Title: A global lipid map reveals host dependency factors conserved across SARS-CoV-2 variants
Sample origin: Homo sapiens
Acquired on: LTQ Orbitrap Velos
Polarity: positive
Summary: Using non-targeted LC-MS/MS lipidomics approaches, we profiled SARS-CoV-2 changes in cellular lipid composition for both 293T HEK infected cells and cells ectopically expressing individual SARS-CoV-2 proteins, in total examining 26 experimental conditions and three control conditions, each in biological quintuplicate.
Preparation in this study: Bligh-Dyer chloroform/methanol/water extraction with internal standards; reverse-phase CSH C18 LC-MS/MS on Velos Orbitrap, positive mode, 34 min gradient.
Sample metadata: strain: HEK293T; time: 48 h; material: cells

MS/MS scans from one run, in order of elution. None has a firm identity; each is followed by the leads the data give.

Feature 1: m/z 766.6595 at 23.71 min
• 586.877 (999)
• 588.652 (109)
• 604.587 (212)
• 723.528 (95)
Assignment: Ion formula probably C46H88NO7+. This scan alone may not settle the call. Much of the strong signal is not assigned to this ion.

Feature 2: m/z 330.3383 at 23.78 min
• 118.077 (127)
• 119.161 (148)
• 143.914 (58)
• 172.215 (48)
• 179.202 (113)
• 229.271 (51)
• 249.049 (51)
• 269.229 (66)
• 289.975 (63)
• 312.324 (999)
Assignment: Ion formula probably C20H44NO2+.

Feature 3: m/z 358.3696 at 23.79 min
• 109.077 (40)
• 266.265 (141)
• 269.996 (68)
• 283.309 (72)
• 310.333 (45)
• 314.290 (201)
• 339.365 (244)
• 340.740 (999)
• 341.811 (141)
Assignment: Ion formula probably C22H48NO2+. Much of the strong signal is not assigned to this ion.
